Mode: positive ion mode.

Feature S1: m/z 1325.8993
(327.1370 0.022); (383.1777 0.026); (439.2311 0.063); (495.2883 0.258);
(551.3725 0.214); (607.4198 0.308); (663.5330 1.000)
Best ion formula, uncertain: C84H127O8P2+. Another ion of the same compound would help confirm this. Much of the strong signal is not assigned to this ion. It comes off at 3535 s.

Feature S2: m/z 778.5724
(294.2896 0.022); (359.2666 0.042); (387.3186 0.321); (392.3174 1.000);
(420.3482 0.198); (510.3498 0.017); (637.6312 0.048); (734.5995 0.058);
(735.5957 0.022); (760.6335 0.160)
Best ion formula, uncertain: C45H81NO7P+. A better scan would help confirm this. It comes off at 3588 s.

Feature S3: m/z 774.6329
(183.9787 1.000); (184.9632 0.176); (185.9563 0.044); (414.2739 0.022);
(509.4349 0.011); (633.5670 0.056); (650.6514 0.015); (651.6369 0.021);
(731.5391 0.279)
Best ion formula, uncertain: C44H89NO7P+. A better scan would help confirm this. It comes off at 3538 s.

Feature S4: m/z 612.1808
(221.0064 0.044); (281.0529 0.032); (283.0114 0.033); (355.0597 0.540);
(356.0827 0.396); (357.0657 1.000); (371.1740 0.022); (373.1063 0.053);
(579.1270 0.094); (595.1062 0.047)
Reads as siloxane background ion. A better scan would help confirm this. It comes off at 3523 s.

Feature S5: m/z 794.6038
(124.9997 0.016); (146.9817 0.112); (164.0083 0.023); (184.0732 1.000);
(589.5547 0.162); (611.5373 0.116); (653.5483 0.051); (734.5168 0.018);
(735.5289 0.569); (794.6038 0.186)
Likely the lipid PC O-38:5 (C46H84NO7P, [M+H]+). A better scan would help confirm this. It comes off at 3548 s.
Peak formulas, by exact mass: 184.0732 = C5H15NO4P+; 589.5547 = C39H73O3+; 611.5373 = C41H71O3+; 735.5289 = C43H76O7P+; 794.6038 = precursor

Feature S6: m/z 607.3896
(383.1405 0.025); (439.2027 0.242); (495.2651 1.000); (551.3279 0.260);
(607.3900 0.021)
Likely formula C38H55O4P ([M+H]+, ion C38H56O4P+). It comes off at 3537 s.
Candidates for C38H55O4P [M+H]+, with the chance of each: CC(C)(C)c1ccc(OP(=O)(Oc2ccc(C(C)(C)C)cc2C(C)(C)C)Oc2ccc(C(C)(C)C)cc2C(C)(C)C)cc1 (in silico) 16%; (2-tert-butylphenyl) bis(2,4-ditert-butylphenyl) phosphate, CC(C)(C)c1ccc(OP(=O)(Oc2ccccc2C(C)(C)C)Oc2ccc(C(C)(C)C)cc2C(C)(C)C)c(C(C)(C)C)c1 4%; none of these 80%
Peak formulas, by exact mass: 439.2027 = C26H32O4P+; 495.2651 = C30H40O4P+; 551.3279 = C34H48O4P+; 607.3900 = precursor

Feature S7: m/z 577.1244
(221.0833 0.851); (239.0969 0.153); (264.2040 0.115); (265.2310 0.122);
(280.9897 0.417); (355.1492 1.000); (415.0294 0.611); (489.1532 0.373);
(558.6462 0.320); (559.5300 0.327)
Reads as siloxane background ion. A better scan would help confirm this. It comes off at 3528 s.

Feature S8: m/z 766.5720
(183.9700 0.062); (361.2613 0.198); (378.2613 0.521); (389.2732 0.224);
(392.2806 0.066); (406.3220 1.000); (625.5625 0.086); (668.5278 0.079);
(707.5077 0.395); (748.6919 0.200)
Best ion formula, uncertain: C44H81NO7P+. A better scan would help confirm this. It comes off at 3561 s.

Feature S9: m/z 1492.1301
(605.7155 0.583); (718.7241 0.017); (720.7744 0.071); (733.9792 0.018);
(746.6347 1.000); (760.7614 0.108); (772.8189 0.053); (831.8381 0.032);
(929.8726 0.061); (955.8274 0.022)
Best ion formula, uncertain: C82H161N2O16P2+. Another ion of the same compound would help confirm this. Much of the strong signal is not assigned to this ion. It comes off at 3553 s.

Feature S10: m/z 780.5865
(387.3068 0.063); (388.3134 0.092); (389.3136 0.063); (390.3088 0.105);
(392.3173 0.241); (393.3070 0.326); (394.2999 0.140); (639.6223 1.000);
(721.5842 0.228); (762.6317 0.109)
Best ion formula, uncertain: C45H83NO7P+. A better scan would help confirm this. It comes off at 3579 s.

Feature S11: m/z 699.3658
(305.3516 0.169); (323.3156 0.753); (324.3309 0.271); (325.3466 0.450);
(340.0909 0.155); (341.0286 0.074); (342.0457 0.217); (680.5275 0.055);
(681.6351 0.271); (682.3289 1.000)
No annotation. It comes off at 3572 s.

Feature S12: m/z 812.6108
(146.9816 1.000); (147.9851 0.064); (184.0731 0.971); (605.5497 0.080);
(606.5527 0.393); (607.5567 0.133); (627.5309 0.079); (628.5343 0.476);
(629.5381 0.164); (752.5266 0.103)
Best ion formula, uncertain: C46H87NO8P+. A better scan would help confirm this. It comes off at 3555 s.
Peak formulas, by exact mass: 184.0731 = C5H15NO4P+; 605.5497 = C39H73O4+; 627.5309 = C41H71O4+

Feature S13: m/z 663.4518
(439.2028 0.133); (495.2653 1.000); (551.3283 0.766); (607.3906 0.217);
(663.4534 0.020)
[M+H]+ of C42H63O4P; probably Tris(2,4-di-tert-butylphenyl)phosphate, CC(C)(C)c1ccc(OP(=O)(Oc2ccc(C(C)(C)C)cc2C(C)(C)C)Oc2ccc(C(C)(C)C)cc2C(C)(C)C)c(C(C)(C)C)c1 or a near isomer. Likely class: Organic phosphoric acids and derivatives. It comes off at 3523 s.
Candidates for C42H63O4P [M+H]+, with the chance of each: Tris(2,4-di-tert-butylphenyl)phosphate, CC(C)(C)c1ccc(OP(=O)(Oc2ccc(C(C)(C)C)cc2C(C)(C)C)Oc2ccc(C(C)(C)C)cc2C(C)(C)C)c(C(C)(C)C)c1 40%; tris(3,5-ditert-butylphenyl) phosphate, CC(C)(C)c1cc(OP(=O)(Oc2cc(C(C)(C)C)cc(C(C)(C)C)c2)Oc2cc(C(C)(C)C)cc(C(C)(C)C)c2)cc(C(C)(C)C)c1 4%; none of these 56%
Peak formulas, by exact mass: 439.2028 = C26H32O4P+; 495.2653 = C30H40O4P+; 551.3283 = C34H48O4P+; 607.3906 = C38H56O4P+; 663.4534 = precursor

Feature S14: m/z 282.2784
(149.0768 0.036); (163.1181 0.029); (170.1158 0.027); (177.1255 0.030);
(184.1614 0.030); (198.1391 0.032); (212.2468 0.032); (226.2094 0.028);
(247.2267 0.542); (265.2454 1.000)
Ion formula C18H36NO+; adduct and structure open. A better scan would help confirm this. Much of the strong signal is not assigned to this ion. It comes off at 3585 s.

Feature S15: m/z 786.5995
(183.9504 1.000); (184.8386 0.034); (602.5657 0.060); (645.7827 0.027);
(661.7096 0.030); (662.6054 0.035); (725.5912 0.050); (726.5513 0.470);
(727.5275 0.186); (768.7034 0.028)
Best ion formula, uncertain: C44H85NO8P+. Much of the strong signal is not assigned to this ion. It comes off at 3555 s.

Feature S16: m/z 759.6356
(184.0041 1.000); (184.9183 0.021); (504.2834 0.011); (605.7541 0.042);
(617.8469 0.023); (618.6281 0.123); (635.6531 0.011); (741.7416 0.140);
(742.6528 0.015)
Best ion formula, uncertain: C43H88N2O6P+. A better scan would help confirm this. It comes off at 3506 s.

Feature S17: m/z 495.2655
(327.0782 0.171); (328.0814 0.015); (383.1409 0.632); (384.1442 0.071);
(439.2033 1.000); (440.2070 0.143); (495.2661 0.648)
Tentatively tris(4-tert-butylphenyl) phosphate, CC(C)(C)c1ccc(OP(=O)(Oc2ccc(C(C)(C)C)cc2)Oc2ccc(C(C)(C)C)cc2)cc1 (C30H39O4P, [M+H]+). It comes off at 3535 s.
Candidates for C30H39O4P [M+H]+, with the chance of each: tris(4-tert-butylphenyl) phosphate, CC(C)(C)c1ccc(OP(=O)(Oc2ccc(C(C)(C)C)cc2)Oc2ccc(C(C)(C)C)cc2)cc1 54%; Tris(tert-butylphenyl) phosphate, CC(C)(C)c1ccccc1OP(=O)(Oc1ccccc1C(C)(C)C)Oc1ccccc1C(C)(C)C 9%; tris[4-(2-methylpropyl)phenyl] phosphate, CC(C)Cc1ccc(OP(=O)(Oc2ccc(CC(C)C)cc2)Oc2ccc(CC(C)C)cc2)cc1 6%; none of these 31%
Peak formulas, by exact mass: 327.0782 = C18H16O4P+; 383.1409 = C22H24O4P+; 439.2033 = C26H32O4P+; 495.2661 = precursor

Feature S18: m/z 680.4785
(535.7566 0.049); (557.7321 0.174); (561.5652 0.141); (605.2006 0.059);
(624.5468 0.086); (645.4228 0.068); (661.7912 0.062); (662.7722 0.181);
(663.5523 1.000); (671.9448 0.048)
Best ion formula, uncertain: C42H67NO4P+. Another ion of the same compound would help confirm this. Much of the strong signal is not assigned to this ion. It comes off at 3527 s.

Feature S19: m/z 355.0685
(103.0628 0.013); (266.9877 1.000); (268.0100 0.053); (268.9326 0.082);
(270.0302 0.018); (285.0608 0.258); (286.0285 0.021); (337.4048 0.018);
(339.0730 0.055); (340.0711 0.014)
Reads as siloxane background ion. A better scan would help confirm this. It comes off at 3532 s.

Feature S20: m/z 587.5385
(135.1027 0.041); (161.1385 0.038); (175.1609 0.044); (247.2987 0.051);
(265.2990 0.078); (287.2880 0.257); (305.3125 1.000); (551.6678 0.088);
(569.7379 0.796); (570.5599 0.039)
Best ion formula, uncertain: C39H71O3+. A better scan would help confirm this. Much of the strong signal is not assigned to this ion. It comes off at 3503 s.

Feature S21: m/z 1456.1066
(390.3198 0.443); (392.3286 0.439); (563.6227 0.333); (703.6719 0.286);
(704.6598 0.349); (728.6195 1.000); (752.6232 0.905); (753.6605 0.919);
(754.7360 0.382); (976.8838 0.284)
Best ion formula, uncertain: C82H157N2O14P2+. Another ion of the same compound would help confirm this. Much of the strong signal is not assigned to this ion. It comes off at 3502 s.

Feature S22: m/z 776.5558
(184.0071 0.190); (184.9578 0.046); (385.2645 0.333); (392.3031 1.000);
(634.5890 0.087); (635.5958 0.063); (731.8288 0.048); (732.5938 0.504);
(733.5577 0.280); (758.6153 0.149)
Best ion formula, uncertain: C45H79NO7P+. Likely class: Glycerophospholipids. A better scan would help confirm this. It comes off at 3505 s.

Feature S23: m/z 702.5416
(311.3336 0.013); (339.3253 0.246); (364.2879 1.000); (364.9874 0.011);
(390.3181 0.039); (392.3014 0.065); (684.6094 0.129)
Best ion formula, uncertain: C39H77NO7P+. A better scan would help confirm this. It comes off at 3527 s.
Peak formulas, by exact mass: 339.3253 = C22H43O2+

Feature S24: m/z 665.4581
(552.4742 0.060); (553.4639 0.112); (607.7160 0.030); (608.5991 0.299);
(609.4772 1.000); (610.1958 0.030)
Ion formula C42H64O4P+; adduct and structure open. The selected precursor is its M+2 isotope peak. It comes off at 3526 s.

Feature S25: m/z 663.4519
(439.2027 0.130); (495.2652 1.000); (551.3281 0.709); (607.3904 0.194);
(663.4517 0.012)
[M+H]+ of C42H63O4P; probably Tris(2,4-di-tert-butylphenyl)phosphate, CC(C)(C)c1ccc(OP(=O)(Oc2ccc(C(C)(C)C)cc2C(C)(C)C)Oc2ccc(C(C)(C)C)cc2C(C)(C)C)c(C(C)(C)C)c1 or a near isomer. Likely class: Organic phosphoric acids and derivatives. It comes off at 3584 s.
Candidates for C42H63O4P [M+H]+, with the chance of each: Tris(2,4-di-tert-butylphenyl)phosphate, CC(C)(C)c1ccc(OP(=O)(Oc2ccc(C(C)(C)C)cc2C(C)(C)C)Oc2ccc(C(C)(C)C)cc2C(C)(C)C)c(C(C)(C)C)c1 40%; tris(3,5-ditert-butylphenyl) phosphate, CC(C)(C)c1cc(OP(=O)(Oc2cc(C(C)(C)C)cc(C(C)(C)C)c2)Oc2cc(C(C)(C)C)cc(C(C)(C)C)c2)cc(C(C)(C)C)c1 4%; none of these 56%
Peak formulas, by exact mass: 439.2027 = C26H32O4P+; 495.2652 = C30H40O4P+; 551.3281 = C34H48O4P+; 607.3904 = C38H56O4P+; 663.4517 = precursor

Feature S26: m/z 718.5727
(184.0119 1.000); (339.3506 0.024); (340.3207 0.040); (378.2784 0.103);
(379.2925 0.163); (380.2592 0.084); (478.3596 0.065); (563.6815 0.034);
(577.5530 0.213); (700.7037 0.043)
Best ion formula, uncertain: C40H81NO7P+. A better scan would help confirm this. It comes off at 3536 s.
Peak formulas, by exact mass: 378.2784 = C26H36NO+; 577.5530 = C38H73O3+

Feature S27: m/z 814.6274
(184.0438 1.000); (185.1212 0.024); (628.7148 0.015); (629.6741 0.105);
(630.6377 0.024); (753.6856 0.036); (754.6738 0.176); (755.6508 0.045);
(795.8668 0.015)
Best ion formula, uncertain: C46H89NO8P+. Likely class: Glycerophospholipids. A better scan would help confirm this. It comes off at 3542 s.

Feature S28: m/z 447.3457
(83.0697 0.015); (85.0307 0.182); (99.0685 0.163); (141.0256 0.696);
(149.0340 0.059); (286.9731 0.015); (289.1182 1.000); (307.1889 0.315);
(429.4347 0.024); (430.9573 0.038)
Likely formula C28H46O4 ([M+H]+, ion C28H47O4+). Much of the strong signal is not assigned to this ion. It comes off at 3578 s.

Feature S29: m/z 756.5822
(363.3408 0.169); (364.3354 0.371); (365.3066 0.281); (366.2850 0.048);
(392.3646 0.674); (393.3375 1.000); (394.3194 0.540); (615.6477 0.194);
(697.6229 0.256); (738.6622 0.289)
Best ion formula, uncertain: C43H81NO7P+. The selected precursor is its M+2 isotope peak. It comes off at 3581 s.

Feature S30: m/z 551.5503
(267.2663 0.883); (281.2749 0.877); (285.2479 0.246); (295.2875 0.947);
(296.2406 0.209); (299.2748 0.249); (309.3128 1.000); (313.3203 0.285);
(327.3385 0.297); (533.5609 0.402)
Ion formula C35H71N2O2+; adduct and structure open. A better scan would help confirm this. It comes off at 3516 s.

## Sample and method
Source: Homo sapiens
Mass spectrometer: LTQ Orbitrap Velos
Preparation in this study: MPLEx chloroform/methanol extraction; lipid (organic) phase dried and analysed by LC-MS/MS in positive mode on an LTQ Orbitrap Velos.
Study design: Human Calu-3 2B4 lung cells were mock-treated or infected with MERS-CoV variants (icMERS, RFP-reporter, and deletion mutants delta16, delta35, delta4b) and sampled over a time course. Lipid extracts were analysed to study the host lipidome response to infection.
Time: 7 hours
Material: Calu-3 2B4 cells
Method: lipidomics, positive mode
Treatment: MERS-CoV expressing RFP infection
Dataset: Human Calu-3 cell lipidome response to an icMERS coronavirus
